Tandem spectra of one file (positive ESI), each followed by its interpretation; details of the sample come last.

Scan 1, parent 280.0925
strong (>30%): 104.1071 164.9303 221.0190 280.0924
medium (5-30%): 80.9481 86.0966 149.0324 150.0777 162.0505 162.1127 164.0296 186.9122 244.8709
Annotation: Ion formula C8H20NNaO6P+; adduct and structure open. Retention time: 0.3 min.

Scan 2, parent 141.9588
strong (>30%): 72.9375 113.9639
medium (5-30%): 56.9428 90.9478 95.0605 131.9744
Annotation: Likely inorganic or metal-containing ion. Estimated probability 0.80. Retention time: 0.3 min.

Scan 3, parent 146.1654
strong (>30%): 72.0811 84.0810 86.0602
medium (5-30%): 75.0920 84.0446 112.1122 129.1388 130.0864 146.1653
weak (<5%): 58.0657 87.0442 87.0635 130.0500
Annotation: Likely spermidine, NCCCCNCCCN (C7H19N3, [M+H]+). Some main peaks are unassigned, so the spectrum may be mixed. Retention time: 0.4 min.

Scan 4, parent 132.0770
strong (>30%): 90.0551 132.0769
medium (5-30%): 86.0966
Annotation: Likely Creatine, CN(CC(=O)O)C(=N)N (C4H9N3O2, [M+H]+). Class: Carboxylic acids and derivatives. Estimated probability 0.89. Retention time: 0.3 min.
Annotated peaks: 90.0551 C3H8NO2+ (loss of CH2N2); 132.0769 precursor
Ranked candidates for C4H9N3O2 [M+H]+: Creatine, CN(CC(=O)O)C(=N)N (89%); other (11%)

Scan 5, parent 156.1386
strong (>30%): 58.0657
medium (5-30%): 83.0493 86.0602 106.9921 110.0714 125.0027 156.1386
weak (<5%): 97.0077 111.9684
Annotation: C9H18NO+; most likely C9H17NO as [M+H]+. No structure assigned. Estimated probability 0.72. Retention time: 0.4 min.
Annotated peaks: 58.0657 C3H8N+ (loss of C6H10O); 83.0493 C5H7O+ (loss of C4H11N); 86.0602 C4H8NO+ (loss of C5H10); 156.1386 precursor
Ranked candidates for C9H17NO [M+H]+: Triacetonamine, CC1(C)CC(=O)CC(C)(C)N1 (47%); other (53%)

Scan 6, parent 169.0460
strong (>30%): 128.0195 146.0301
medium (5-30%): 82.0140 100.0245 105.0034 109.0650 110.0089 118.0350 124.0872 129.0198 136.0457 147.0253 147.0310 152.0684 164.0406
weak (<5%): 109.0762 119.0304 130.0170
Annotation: Reads as magnesium adduct ion (MgC5H9N2O3+). This scan alone may not settle the call. Estimated probability 0.91. Retention time: 0.2 min.

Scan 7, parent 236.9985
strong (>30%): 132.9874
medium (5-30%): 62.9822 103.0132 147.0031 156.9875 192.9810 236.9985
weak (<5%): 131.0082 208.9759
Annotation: Likely inorganic or metal-containing ion. This scan alone may not settle the call. Estimated probability 0.78. Retention time: 0.3 min.

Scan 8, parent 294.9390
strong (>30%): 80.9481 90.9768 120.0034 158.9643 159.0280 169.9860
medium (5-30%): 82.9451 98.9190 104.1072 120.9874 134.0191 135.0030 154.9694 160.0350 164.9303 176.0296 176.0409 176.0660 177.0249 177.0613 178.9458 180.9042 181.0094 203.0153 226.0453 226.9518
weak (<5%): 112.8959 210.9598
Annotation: Reads as salt cluster ion (C4O4F6Na3+). Estimated probability 0.97. Retention time: 0.3 min.

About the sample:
Sample origin: Mus musculus
MS platform: Q Exactive
Preparation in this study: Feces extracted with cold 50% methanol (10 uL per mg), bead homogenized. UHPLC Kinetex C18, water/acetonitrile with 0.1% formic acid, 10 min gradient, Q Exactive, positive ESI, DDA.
Method: C18 positive mode DDA Q Exactive
Material: serum
Project: Maternal Infant Mouse Antibiotics
